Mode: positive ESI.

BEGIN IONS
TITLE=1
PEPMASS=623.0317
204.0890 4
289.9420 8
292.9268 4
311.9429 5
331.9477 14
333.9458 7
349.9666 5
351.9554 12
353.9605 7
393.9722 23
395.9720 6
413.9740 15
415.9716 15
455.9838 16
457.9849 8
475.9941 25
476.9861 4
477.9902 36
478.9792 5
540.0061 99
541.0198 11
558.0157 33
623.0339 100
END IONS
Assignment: No annotation. Observed at 6.2 min.

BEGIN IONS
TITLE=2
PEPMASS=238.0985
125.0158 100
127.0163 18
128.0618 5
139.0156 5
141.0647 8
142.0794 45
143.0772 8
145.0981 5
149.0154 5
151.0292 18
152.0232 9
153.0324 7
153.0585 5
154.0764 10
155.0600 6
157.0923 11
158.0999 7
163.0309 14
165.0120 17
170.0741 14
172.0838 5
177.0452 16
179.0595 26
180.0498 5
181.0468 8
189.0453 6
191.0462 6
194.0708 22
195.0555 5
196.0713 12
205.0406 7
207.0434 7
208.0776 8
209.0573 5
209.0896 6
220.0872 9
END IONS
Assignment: [M+H]+ of C13H16ClNO; best candidate, uncertain: Ketamine, CNC1(c2ccccc2Cl)CCCCC1=O. Class: Benzene and substituted derivatives. Confidence 0.56. Observed at 6.3 min.
Possible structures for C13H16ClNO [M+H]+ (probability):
  Ketamine, CNC1(c2ccccc2Cl)CCCCC1=O 0.56
  2-(3-chlorophenyl)-2-(methylamino)cyclohexan-1-one, CNC1(c2cccc(Cl)c2)CCCCC1=O 0.03
  not listed 0.41
Peak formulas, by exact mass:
  220.0872: C13H15ClN+
  195.0555: C11H12ClO+
  189.0453: C12H10Cl+
  177.0452: C11H10Cl+
  170.0741: C9H13ClN+
  165.0120: C9H6ClO+
  163.0309: C10H8Cl+
  149.0154: C9H6Cl+
  125.0158: C7H6Cl+

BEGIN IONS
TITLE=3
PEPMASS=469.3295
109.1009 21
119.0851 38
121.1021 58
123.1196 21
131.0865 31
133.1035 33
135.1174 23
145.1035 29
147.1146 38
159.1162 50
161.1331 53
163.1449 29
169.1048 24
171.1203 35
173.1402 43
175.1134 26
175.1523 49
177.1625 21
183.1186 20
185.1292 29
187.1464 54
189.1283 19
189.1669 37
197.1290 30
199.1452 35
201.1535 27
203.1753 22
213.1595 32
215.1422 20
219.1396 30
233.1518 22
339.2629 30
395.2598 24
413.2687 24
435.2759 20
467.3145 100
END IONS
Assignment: Ion formula probably C30H45O4+. Observed at 6.4 min.

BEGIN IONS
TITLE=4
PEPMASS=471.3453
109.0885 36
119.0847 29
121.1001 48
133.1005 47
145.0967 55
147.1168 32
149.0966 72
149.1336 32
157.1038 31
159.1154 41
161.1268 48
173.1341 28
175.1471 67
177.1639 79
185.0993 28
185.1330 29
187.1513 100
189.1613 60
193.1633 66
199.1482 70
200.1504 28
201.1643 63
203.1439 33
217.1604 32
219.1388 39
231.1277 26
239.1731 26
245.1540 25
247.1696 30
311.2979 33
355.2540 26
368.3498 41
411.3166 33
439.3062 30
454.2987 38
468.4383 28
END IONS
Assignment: Ion formula C30H47O4+; adduct and structure open. Class: Prenol lipids. Confidence 0.97. Observed at 6.7 min.
Peak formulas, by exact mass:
  311.2979: C20H39O2+
  247.1696: C16H23O2+
  245.1540: C16H21O2+
  219.1388: C14H19O2+
  217.1604: C15H21O+
  203.1439: C14H19O+
  201.1643: C15H21+
  199.1482: C15H19+
  185.1330: C14H17+
  177.1639: C13H21+
  175.1471: C13H19+
  173.1341: C13H17+
  159.1154: C12H15+
  149.1336: C11H17+
  149.0966: C10H13O+
  147.1168: C11H15+
  133.1005: C10H13+
  121.1001: C9H13+
  119.0847: C9H11+

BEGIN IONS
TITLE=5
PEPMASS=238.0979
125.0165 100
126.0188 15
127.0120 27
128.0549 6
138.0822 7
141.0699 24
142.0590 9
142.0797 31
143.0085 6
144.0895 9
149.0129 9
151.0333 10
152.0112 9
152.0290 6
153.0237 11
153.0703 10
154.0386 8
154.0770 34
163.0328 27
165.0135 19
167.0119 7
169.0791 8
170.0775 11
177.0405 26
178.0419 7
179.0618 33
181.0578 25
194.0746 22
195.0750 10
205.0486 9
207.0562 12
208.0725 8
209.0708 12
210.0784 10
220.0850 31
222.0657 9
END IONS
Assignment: [M+H]+ of C13H16ClNO; best candidate, uncertain: Ketamine, CNC1(c2ccccc2Cl)CCCCC1=O. Class: Benzene and substituted derivatives. Confidence 0.56. Observed at 6.9 min.
Possible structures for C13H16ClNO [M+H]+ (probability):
  Ketamine, CNC1(c2ccccc2Cl)CCCCC1=O 0.56
  not listed 0.44
Peak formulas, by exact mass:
  222.0657: C12H13ClNO+
  209.0708: C12H14ClO+
  207.0562: C12H12ClO+
  194.0746: C11H13ClN+
  179.0618: C11H12Cl+
  169.0791: C10H14Cl+
  163.0328: C10H8Cl+
  141.0699: C11H9+
  125.0165: C7H6Cl+

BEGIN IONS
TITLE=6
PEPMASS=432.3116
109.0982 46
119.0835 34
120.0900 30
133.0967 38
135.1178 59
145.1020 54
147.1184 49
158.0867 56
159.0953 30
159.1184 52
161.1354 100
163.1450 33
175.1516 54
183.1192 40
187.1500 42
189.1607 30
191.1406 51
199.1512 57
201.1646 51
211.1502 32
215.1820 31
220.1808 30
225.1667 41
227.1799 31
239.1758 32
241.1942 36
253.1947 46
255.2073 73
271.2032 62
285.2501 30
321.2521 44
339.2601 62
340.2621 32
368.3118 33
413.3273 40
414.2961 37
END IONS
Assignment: Ion formula C26H42NO4+; adduct and structure open. Much of the strong signal is not assigned to this ion. Observed at 6.9 min.

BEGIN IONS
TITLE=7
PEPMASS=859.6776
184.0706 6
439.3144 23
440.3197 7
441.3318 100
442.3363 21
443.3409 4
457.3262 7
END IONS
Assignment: Ion formula probably C54H92NaO6+. Class: Steroids and steroid derivatives. Confidence 0.67. Observed at 6.9 min.
Peak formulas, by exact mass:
  457.3262: C27H46NaO4+
  439.3144: C27H44NaO3+

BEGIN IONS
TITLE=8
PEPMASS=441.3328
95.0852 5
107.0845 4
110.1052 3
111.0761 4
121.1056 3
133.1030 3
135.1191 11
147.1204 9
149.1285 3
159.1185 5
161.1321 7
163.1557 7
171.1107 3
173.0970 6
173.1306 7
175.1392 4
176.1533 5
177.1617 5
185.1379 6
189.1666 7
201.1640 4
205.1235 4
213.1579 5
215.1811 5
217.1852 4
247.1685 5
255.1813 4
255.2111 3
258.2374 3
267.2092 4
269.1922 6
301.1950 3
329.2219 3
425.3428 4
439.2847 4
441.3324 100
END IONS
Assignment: Ion formula probably C29H45O3+. This scan alone may not settle the call. Observed at 7.1 min.

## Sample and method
Source given for the study: animalia
Acquired on: maXis
Preparation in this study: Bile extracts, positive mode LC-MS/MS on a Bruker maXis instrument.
Material: bile
Method: positive mode LC-MS/MS, maXis
Study: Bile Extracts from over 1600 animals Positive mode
Tags: Bile Acids, Animals, Bile Salts
Repository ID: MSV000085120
